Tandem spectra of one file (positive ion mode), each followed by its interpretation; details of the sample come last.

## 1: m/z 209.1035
89.060 6
103.077 10 C5H11O2+
114.093 4
121.077 4 C7H9N2+
123.093 2
124.038 5
124.077 2
133.088 3
147.057 2
149.071 39 C8H9N2O+
150.076 5
175.050 11
175.086 9
185.928 9
186.938 3
186.967 3
187.917 6
190.937 5
191.081 13
191.121 4
192.077 100 C9H10N3O2+
193.082 11
193.100 13
200.919 9
203.938 33
204.942 3
205.931 6
209.107 4 C9H13N4O2+ (precursor)
Result: Ion formula C9H13N4O2+; adduct and structure open. This scan alone may not settle the call. Elutes at 59 s.
Possible structures (probability): [3-(carbamoylamino)-4-methylphenyl]urea, Cc1ccc(NC(N)=O)cc1NC(N)=O as [M+H]+ (0.17); [3-(carbamoylamino)-2-methylphenyl]urea, Cc1c(NC(N)=O)cccc1NC(N)=O as [M+H]+ (0.05); (3-isocyanato-4-methylphenyl)urea, Cc1ccc(NC(N)=O)cc1N=C=O as [M+NH4]+ (0.05); other (0.73)

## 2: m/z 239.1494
84.961 4
89.060 100 C4H9O2+ (*CCOCCO)
90.093 8
91.040 11 C3H7O3+
95.087 3
106.066 3
114.092 15
125.016 8
133.086 46 C6H13O3+ (*CCOCCOCCO)
149.071 52
150.077 7
151.099 3
158.118 5
165.068 3
177.068 9
177.115 3
178.072 3
194.094 4
194.944 17
195.126 8
200.922 4
203.913 3
215.916 3
216.058 3
217.959 17
218.932 4
233.923 3
239.152 9 C10H23O6+ (precursor)
Result: Likely pentaethylene glycol, OCCOCCOCCOCCOCCO (C10H22O6, [M+H]+). Elutes at 59 s.
Possible structures for C10H22O6 [M+H]+ (probability): pentaethylene glycol, OCCOCCOCCOCCOCCO (0.75); other (0.25)

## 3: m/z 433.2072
83.050 7 C5H7O+
83.086 2
101.060 2
111.044 15 C6H7O2+
113.060 2
127.076 5 C7H11O2+
129.055 5 C6H9O3+
137.060 1
155.070 100
156.074 10
173.081 21
174.084 2
199.097 2
217.107 16 C10H17O5+
218.110 2
261.133 2
345.154 2
389.180 7 C18H29O9+
390.184 2
433.207 31 C20H33O10+ (precursor)
Result: Tentatively 1,4,7,14,17,20-hexaoxacyclohexacosane-8,13,21,26-tetrone, O=C1CCCCC(=O)OCCOCCOC(=O)CCCCC(=O)OCCOCCO1 (C20H32O10, [M+H]+). Elutes at 60 s.
Possible structures for C20H32O10 [M+H]+ (probability): 1,4,7,14,17,20-hexaoxacyclohexacosane-8,13,21,26-tetrone, O=C1CCCCC(=O)OCCOCCOC(=O)CCCCC(=O)OCCOCCO1 (0.67); other (0.33)

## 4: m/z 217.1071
83.050 15 C5H7O+
83.086 2
85.065 2
87.045 4 C4H7O2+
89.024 3
89.060 8 C4H9O2+
101.060 12 C5H9O2+
111.044 48 C6H7O2+
112.048 4
113.060 2
114.092 65
115.095 4
127.076 5 C7H11O2+
129.055 22 C6H9O3+
130.058 2
149.071 5
155.070 100
156.074 11
172.954 4
173.081 74
174.084 8
191.081 3
193.947 2
194.944 34
195.944 4
199.096 9 C10H15O4+
212.954 3
217.107 78 C10H17O5+ (precursor)
Result: Best ion formula, uncertain: C10H17O5+. Elutes at 60 s.

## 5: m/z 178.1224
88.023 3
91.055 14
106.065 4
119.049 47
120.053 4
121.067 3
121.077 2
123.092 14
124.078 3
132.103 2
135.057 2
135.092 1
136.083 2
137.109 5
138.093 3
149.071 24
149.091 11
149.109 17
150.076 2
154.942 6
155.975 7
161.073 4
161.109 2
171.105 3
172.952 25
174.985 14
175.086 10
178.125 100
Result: Best ion formula, uncertain: C11H16NO+. Elutes at 62 s.

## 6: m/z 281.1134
84.961 5
87.045 6 C4H7O2+
88.040 3
88.076 30 C4H10NO+
89.061 40 C4H9O2+
90.056 5 C3H8NO2+
107.071 34 C4H11O3+
114.093 18 C6H12NO+
121.077 4
126.023 5
133.087 6 C6H13O3+
136.063 4
147.057 12 C8H7N2O+
149.073 15 C8H9N2O+
158.119 5
168.140 4
175.051 20 C9H7N2O2+
175.089 10 C10H11N2O+
193.064 5
193.097 66 C10H13N2O2+
194.103 4
219.045 3
219.076 100 C11H11N2O3+
220.064 5
220.084 19
237.087 31 C11H13N2O4+
238.094 3
259.896 4
Result: Best ion formula, uncertain: C13H17N2O5+. This scan alone may not settle the call. Elutes at 62 s.
Possible structures for C13H18N2O6 [M+H-H2O]+ (probability): Cc1ccc(NC(=O)OCCO)cc1NC(=O)OCCO (0.16); other (0.84)

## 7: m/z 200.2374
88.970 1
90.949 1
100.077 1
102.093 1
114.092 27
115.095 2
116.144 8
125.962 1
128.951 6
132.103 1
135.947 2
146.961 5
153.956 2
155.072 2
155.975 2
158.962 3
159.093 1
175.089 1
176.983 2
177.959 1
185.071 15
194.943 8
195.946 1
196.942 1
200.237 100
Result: Best ion formula, uncertain: C13H30N+. Elutes at 63 s.

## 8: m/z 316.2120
81.071 2
84.082 5 C5H10N+
85.066 2
99.045 2
102.092 31 C5H12NO+
114.092 19 C6H12NO+
115.041 7 C5H7O3+
115.096 2
116.108 3
123.092 28
123.118 10 C9H15+
124.097 8
140.108 4 C8H14NO+
142.124 6 C8H16NO+
158.120 16 C8H16NO2+
159.065 18 C7H11O4+
167.120 8
168.124 7
170.156 2
176.092 18 C7H14NO4+
186.152 7
193.100 6
194.103 2
216.123 73 C10H18NO4+
217.127 12
293.864 2
294.871 5
316.211 100 C16H30NO5+ (precursor)
Result: Tentatively COC(=O)CCC(=O)OCCN1C(C)(C)CC(O)CC1(C)C or a related isomer (C16H29NO5, [M+H]+). Elutes at 63 s.
Possible structures for C16H29NO5 [M+H]+ (probability): COC(=O)CCC(=O)OCCN1C(C)(C)CC(O)CC1(C)C (0.21); other (0.79)

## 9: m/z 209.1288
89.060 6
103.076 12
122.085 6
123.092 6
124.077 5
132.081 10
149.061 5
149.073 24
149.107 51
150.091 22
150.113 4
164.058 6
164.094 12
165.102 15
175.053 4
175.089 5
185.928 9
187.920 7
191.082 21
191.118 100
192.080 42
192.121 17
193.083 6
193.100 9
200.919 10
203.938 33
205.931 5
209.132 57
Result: Losses from the precursor: H2O to 191.118, C2H4O2 to 149.107. Small ions: 89.060 C4H9O2+. Elutes at 63 s.

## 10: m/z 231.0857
84.961 6
85.029 3 C4H5O2+
87.045 2 C4H7O2+
99.046 1 C5H7O2+
100.078 1 C5H10NO+
102.971 1
111.038 1
111.045 2 C6H7O2+
114.092 7 C6H12NO+
120.982 1
128.073 1 C6H10NO2+
129.056 1
149.073 1 C8H9N2O+
155.072 2
158.118 3
171.066 8 C7H8N4Na+
173.082 1
174.130 2
192.914 6
204.936 1
210.922 7
214.059 9 C9H9N3NaO2+
215.090 1
220.908 1
231.089 100 C9H12N4NaO2+ (precursor)
Result: Likely formula C9H12N4O2 ([M+Na]+, ion C9H12N4NaO2+). This scan alone may not settle the call. Elutes at 64 s.

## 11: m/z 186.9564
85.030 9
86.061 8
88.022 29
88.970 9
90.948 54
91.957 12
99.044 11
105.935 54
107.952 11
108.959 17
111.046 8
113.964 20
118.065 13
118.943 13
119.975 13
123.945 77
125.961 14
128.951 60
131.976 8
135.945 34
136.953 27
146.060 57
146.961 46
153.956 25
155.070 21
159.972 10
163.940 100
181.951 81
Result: Reads as inorganic or metal-containing ion. Elutes at 64 s.

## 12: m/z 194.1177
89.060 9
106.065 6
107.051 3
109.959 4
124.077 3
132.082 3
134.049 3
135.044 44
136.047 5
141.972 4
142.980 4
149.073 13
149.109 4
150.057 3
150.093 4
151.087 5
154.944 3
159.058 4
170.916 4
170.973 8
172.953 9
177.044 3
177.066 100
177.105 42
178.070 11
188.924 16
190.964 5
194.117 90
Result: Ion formula C11H16NO2+; adduct and structure open. Much of the strong signal is not assigned to this ion. Elutes at 64 s.

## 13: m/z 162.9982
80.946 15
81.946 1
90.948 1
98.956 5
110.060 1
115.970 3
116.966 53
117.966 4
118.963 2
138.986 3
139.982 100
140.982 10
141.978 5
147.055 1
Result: Reads as inorganic or metal-containing ion. Elutes at 65 s.

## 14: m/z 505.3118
87.067 3
111.046 2
114.092 43 C6H12NO+
124.936 3
155.070 23
158.118 100 C8H16NO2+
159.123 12
167.080 3
173.083 9
188.960 3
238.109 3
261.112 3
261.137 14
266.719 3
499.097 4
505.312 34 C24H45N2O9+ (precursor)
Result: Best ion formula, uncertain: C24H45N2O9+. Elutes at 65 s.

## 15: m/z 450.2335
83.051 4
83.087 1
101.061 1
111.046 13 C6H7O2+
114.092 1
127.077 4
129.056 4 C6H9O3+
155.070 100
156.074 11
173.081 23
174.086 2
199.099 2
217.107 16 C10H17O5+
218.113 1
261.138 3
345.160 3
389.180 9 C18H29O9+
390.189 1
433.149 3
433.207 76 C20H33O10+
434.210 24
435.222 4
Result: Likely 1,4,7,14,17,20-hexaoxacyclohexacosane-8,13,21,26-tetrone, O=C1CCCCC(=O)OCCOCCOC(=O)CCCCC(=O)OCCOCCO1 (C20H32O10, [M+NH4]+). Elutes at 65 s.
Possible structures for C20H32O10 [M+NH4]+ (probability): 1,4,7,14,17,20-hexaoxacyclohexacosane-8,13,21,26-tetrone, O=C1CCCCC(=O)OCCOCCOC(=O)CCCCC(=O)OCCOCCO1 (0.74); other (0.26)

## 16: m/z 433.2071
83.050 7 C5H7O+
83.086 2
89.024 1
101.060 2
111.044 14 C6H7O2+
112.048 1
113.060 2
127.075 5 C7H11O2+
129.055 5 C6H9O3+
137.060 1
155.070 100
156.074 10
173.081 22
174.084 2
199.096 2
217.107 15 C10H17O5+
218.110 2
261.133 2
345.154 2
389.180 8 C18H29O9+
390.184 2
433.207 33 C20H33O10+ (precursor)
Result: Tentatively 1,4,7,14,17,20-hexaoxacyclohexacosane-8,13,21,26-tetrone, O=C1CCCCC(=O)OCCOCCOC(=O)CCCCC(=O)OCCOCCO1 (C20H32O10, [M+H]+). Elutes at 66 s.
Possible structures for C20H32O10 [M+H]+ (probability): 1,4,7,14,17,20-hexaoxacyclohexacosane-8,13,21,26-tetrone, O=C1CCCCC(=O)OCCOCCOC(=O)CCCCC(=O)OCCOCCO1 (0.67); other (0.33)

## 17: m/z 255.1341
89.060 17 C4H9O2+
106.066 2
107.071 17 C4H11O3+
114.092 1
121.076 5 C7H9N2+
124.076 2
134.047 1
149.071 100 C8H9N2O+
150.075 10
167.081 5 C8H11N2O2+
174.149 2
193.097 34 C10H13N2O2+
194.101 5
213.923 2
255.135 1 C12H19N2O4+ (precursor)
Result: Tentatively Cc1ccc(NC(=O)OCCOCCO)cc1N or a related isomer (C12H18N2O4, [M+H]+). Elutes at 66 s.
Possible structures for C12H18N2O4 [M+H]+ (probability): Cc1ccc(NC(=O)OCCOCCO)cc1N (0.39); Cc1ccc(N)cc1NC(=O)OCCOCCO (0.21); Cc1c(N)cccc1NC(=O)OCCOCCO (0.15); other (0.25)

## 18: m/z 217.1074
83.050 16 C5H7O+
83.087 4
85.066 3
87.045 4
89.025 3
89.060 9 C4H9O2+
101.060 14 C5H9O2+
111.044 52 C6H7O2+
112.049 3
113.061 1
114.092 58
115.096 3
127.076 5 C7H11O2+
129.055 22 C6H9O3+
155.070 100
156.076 10
172.955 3
173.081 78
174.084 8
175.088 2
191.121 3
193.950 3
194.944 32
195.944 4
199.096 9 C10H15O4+
201.068 1
212.957 3
217.108 83 C10H17O5+ (precursor)
Result: Best ion formula, uncertain: C10H17O5+. Likely class: Carboxylic acids and derivatives. Elutes at 67 s.

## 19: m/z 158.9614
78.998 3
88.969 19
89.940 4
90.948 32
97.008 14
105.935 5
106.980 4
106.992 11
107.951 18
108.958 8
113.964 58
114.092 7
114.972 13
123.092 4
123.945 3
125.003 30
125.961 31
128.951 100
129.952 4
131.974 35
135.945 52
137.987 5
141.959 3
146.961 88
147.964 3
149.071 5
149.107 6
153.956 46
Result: Reads as inorganic or metal-containing ion. Elutes at 67 s.

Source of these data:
Sample origin: Homo sapiens
MS platform: Q Exactive
Preparation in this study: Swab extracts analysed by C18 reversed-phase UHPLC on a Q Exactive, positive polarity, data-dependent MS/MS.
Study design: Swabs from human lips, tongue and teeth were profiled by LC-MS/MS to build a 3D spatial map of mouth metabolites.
Method: C18 RP-UHPLC, Q Exactive, positive mode
Material: mouth swab
Dataset: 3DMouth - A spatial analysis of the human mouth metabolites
Keywords: Human, Swab, Mouth, Teeth
